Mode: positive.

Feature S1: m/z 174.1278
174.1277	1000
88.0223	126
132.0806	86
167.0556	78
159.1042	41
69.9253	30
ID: C12H16N+; most likely C12H15N as [M+H]+. No structure assigned. It comes off at 15.1 min.

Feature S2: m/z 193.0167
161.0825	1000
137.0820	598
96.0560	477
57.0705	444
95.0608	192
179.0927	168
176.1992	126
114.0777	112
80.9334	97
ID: Not annotated. It comes off at 15.0 min.

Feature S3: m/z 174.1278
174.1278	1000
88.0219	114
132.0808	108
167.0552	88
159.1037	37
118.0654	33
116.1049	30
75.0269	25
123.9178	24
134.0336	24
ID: Composition C12H16N+; not identified further. This scan alone may not settle the call. It comes off at 14.9 min.

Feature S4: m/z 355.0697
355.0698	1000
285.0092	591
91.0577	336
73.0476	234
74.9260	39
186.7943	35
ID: Likely siloxane background ion. Confidence 0.95. It comes off at 15.0 min.

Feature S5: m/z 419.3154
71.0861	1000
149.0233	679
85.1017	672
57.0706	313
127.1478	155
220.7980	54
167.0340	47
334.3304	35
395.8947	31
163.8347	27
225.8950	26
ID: C26H43O4+; most likely C26H42O4 as [M+H]+. No structure assigned. Confidence 0.97. It comes off at 15.0 min.
Chance of each structure for C26H42O4 [M+H]+: Diisononyl phthalate, CC(C)CCCCCCOC(=O)c1ccccc1C(=O)OCCCCCCC(C)C: 0.30 | Bis(3,5,5-trimethylhexyl) phthalate, CC(CCOC(=O)c1ccccc1C(=O)OCCC(C)CC(C)(C)C)CC(C)(C)C: 0.05 | bis(2,4-dimethylheptyl) benzene-1,2-dicarboxylate, CCCC(C)CC(C)COC(=O)c1ccccc1C(=O)OCC(C)CC(C)CCC: 0.03 | none of these: 0.62
Annotated peaks: 57.0706 C4H9+ | 71.0861 C5H11+ | 85.1017 C6H13+ | 127.1478 C9H19+ | 149.0233 C8H5O3+ | 167.0340 C8H7O4+

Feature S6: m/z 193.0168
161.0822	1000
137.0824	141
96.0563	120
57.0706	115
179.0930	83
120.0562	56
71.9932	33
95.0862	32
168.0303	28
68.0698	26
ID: Unassigned. It comes off at 14.8 min.

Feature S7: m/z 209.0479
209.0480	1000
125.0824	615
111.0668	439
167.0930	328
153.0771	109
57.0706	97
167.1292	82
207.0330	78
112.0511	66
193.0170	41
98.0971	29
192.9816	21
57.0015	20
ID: Fragments with one fitting formula: 111.0668 C4H7N4+. It comes off at 15.0 min.

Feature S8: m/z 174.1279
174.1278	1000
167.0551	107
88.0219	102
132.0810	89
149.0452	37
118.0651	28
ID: C12H16N+; most likely C12H15N as [M+H]+. No structure assigned. It comes off at 14.8 min.

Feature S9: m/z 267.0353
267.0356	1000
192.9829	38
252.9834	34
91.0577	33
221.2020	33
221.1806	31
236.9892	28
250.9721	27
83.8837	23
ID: Likely inorganic or metal-containing ion. This scan alone may not settle the call. Confidence 0.78. It comes off at 15.0 min.

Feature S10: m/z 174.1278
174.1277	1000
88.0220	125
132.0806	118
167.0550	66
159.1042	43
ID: C12H16N+; most likely C12H15N as [M+H]+. No structure assigned. It comes off at 15.0 min.

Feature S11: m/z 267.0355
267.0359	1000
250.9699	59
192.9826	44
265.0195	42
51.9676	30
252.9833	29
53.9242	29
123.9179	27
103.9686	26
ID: Likely inorganic or metal-containing ion. Confidence 0.65. It comes off at 14.8 min.

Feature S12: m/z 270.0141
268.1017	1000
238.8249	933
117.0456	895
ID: Likely siloxane background ion. This scan alone may not settle the call. Confidence 0.93. It comes off at 15.0 min.

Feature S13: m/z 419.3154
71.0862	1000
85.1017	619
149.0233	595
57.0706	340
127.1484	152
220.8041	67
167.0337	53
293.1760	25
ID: C26H43O4+; most likely C26H42O4 as [M+H]+. No structure assigned. Class: Benzene and substituted derivatives. Confidence 0.97. It comes off at 15.1 min.
Chance of each structure for C26H42O4 [M+H]+: Diisononyl phthalate, CC(C)CCCCCCOC(=O)c1ccccc1C(=O)OCCCCCCC(C)C: 0.30 | Bis(3,5,5-trimethylhexyl) phthalate, CC(CCOC(=O)c1ccccc1C(=O)OCCC(C)CC(C)(C)C)CC(C)(C)C: 0.05 | bis(2,4-dimethylheptyl) benzene-1,2-dicarboxylate, CCCC(C)CC(C)COC(=O)c1ccccc1C(=O)OCC(C)CC(C)CCC: 0.03 | none of these: 0.62
Annotated peaks: 57.0706 C4H9+ | 71.0862 C5H11+ | 85.1017 C6H13+ | 127.1484 C9H19+ | 149.0233 C8H5O3+ | 167.0337 C8H7O4+

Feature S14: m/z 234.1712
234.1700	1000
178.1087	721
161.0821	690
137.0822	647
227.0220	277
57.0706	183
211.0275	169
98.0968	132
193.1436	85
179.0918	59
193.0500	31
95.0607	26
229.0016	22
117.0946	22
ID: C12H20N5+; most likely C12H19N5 as [M+H]+. No structure assigned. Confidence 0.75. It comes off at 15.0 min.
Annotated peaks: 57.0706 C4H9+ | 98.0968 C6H12N+ | 137.0822 C6H9N4+ | 161.0821 C8H9N4+ | 178.1087 C8H12N5+ | 234.1700 C12H20N5+ precursor

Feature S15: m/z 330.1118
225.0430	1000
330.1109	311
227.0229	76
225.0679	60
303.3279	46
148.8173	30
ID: Likely siloxane background ion. Confidence 0.95. It comes off at 15.0 min.

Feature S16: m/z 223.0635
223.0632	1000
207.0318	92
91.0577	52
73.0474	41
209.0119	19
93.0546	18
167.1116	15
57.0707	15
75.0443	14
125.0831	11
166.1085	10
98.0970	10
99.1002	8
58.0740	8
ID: Likely siloxane background ion. Confidence 0.95. It comes off at 15.0 min.

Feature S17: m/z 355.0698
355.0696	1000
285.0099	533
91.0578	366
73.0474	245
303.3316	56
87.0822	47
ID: Likely siloxane background ion. Confidence 0.95. It comes off at 14.8 min.

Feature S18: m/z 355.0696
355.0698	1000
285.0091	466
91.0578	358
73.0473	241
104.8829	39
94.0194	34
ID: Likely siloxane background ion. Confidence 0.95. It comes off at 14.9 min.

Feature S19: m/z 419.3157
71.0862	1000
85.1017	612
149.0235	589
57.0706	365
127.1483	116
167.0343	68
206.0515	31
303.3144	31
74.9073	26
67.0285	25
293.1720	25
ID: C26H43O4+; most likely C26H42O4 as [M+H]+. No structure assigned. Confidence 0.97. It comes off at 14.8 min.
Chance of each structure for C26H42O4 [M+H]+: Diisononyl phthalate, CC(C)CCCCCCOC(=O)c1ccccc1C(=O)OCCCCCCC(C)C: 0.30 | Bis(3,5,5-trimethylhexyl) phthalate, CC(CCOC(=O)c1ccccc1C(=O)OCCC(C)CC(C)(C)C)CC(C)(C)C: 0.05 | bis(2,4-dimethylheptyl) benzene-1,2-dicarboxylate, CCCC(C)CC(C)COC(=O)c1ccccc1C(=O)OCC(C)CC(C)CCC: 0.03 | none of these: 0.62
Annotated peaks: 57.0706 C4H9+ | 71.0862 C5H11+ | 85.1017 C6H13+ | 127.1483 C9H19+ | 149.0235 C8H5O3+ | 167.0343 C8H7O4+

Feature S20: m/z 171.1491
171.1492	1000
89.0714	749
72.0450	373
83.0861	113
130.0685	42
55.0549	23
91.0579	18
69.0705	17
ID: C9H19N2O+; most likely C9H18N2O as [M+H]+. No structure assigned. Confidence 0.90. It comes off at 15.0 min.
Chance of each structure for C9H18N2O [M+H]+: 3-Cyclohexyl-1,1-dimethylurea, CN(C)C(=O)NC1CCCCC1: 0.15 | none of these: 0.85
Annotated peaks: 72.0450 C3H6NO+ | 83.0861 C6H11+ | 89.0714 C3H9N2O+ | 171.1492 C9H19N2O+ precursor

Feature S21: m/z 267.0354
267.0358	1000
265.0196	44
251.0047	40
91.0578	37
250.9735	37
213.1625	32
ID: Likely metal adduct ion. This scan alone may not settle the call. Confidence 0.95. It comes off at 14.9 min.

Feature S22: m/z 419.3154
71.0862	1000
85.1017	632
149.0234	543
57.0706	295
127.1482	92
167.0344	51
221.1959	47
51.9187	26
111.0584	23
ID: C26H43O4+; most likely C26H42O4 as [M+H]+. No structure assigned. Confidence 0.97. It comes off at 14.9 min.
Chance of each structure for C26H42O4 [M+H]+: Diisononyl phthalate, CC(C)CCCCCCOC(=O)c1ccccc1C(=O)OCCCCCCC(C)C: 0.30 | Bis(3,5,5-trimethylhexyl) phthalate, CC(CCOC(=O)c1ccccc1C(=O)OCCC(C)CC(C)(C)C)CC(C)(C)C: 0.05 | bis(2,4-dimethylheptyl) benzene-1,2-dicarboxylate, CCCC(C)CC(C)COC(=O)c1ccccc1C(=O)OCC(C)CC(C)CCC: 0.03 | none of these: 0.62
Annotated peaks: 57.0706 C4H9+ | 71.0862 C5H11+ | 85.1017 C6H13+ | 127.1482 C9H19+ | 149.0234 C8H5O3+ | 167.0344 C8H7O4+

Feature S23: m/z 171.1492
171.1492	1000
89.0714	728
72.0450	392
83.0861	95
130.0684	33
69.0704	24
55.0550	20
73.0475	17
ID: C9H19N2O+; most likely C9H18N2O as [M+H]+. No structure assigned. Confidence 0.90. It comes off at 14.9 min.
Chance of each structure for C9H18N2O [M+H]+: 3-Cyclohexyl-1,1-dimethylurea, CN(C)C(=O)NC1CCCCC1: 0.15 | none of these: 0.85
Annotated peaks: 72.0450 C3H6NO+ | 83.0861 C6H11+ | 89.0714 C3H9N2O+ | 171.1492 C9H19N2O+ precursor

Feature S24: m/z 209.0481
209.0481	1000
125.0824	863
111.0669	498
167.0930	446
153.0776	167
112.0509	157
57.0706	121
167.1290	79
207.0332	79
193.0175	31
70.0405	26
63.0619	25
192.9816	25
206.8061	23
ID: Likely inorganic or metal-containing ion. This scan alone may not settle the call. Confidence 0.78. It comes off at 14.8 min.

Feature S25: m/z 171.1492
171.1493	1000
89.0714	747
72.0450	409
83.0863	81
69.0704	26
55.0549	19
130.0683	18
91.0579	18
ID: C9H19N2O+; most likely C9H18N2O as [M+H]+. No structure assigned. Confidence 0.90. It comes off at 14.9 min.
Chance of each structure for C9H18N2O [M+H]+: 3-Cyclohexyl-1,1-dimethylurea, CN(C)C(=O)NC1CCCCC1: 0.15 | none of these: 0.85
Annotated peaks: 72.0450 C3H6NO+ | 83.0863 C6H11+ | 89.0714 C3H9N2O+ | 171.1493 C9H19N2O+ precursor

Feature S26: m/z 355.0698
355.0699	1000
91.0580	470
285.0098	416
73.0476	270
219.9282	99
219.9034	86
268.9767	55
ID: Likely siloxane background ion. Confidence 0.95. It comes off at 14.8 min.

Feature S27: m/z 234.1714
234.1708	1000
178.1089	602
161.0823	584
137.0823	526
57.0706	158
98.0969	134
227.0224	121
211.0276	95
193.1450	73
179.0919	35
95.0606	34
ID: C12H20N5+; most likely C12H19N5 as [M+H]+. No structure assigned. Confidence 0.74. It comes off at 14.8 min.
Annotated peaks: 57.0706 C4H9+ | 95.0606 C5H7N2+ | 98.0969 C6H12N+ | 137.0823 C6H9N4+ | 161.0823 C8H9N4+ | 178.1089 C8H12N5+ | 193.1450 C10H17N4+ | 234.1708 C12H20N5+ precursor

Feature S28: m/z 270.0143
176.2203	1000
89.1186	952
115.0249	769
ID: Likely siloxane background ion. This scan alone may not settle the call. Confidence 0.93. It comes off at 14.8 min.

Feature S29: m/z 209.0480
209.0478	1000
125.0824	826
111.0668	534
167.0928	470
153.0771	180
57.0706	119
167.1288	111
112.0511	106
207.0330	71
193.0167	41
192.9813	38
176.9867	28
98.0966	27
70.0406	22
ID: Fragments with one fitting formula: 111.0668 C4H7N4+. It comes off at 14.9 min.

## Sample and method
Mass spectrometer: Q Exactive HF
Preparation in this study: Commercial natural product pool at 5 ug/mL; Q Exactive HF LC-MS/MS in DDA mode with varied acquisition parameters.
Sample metadata: material: commercial natural products pool; method: DDA, NCE 20; dose: 5 ug/mL
Data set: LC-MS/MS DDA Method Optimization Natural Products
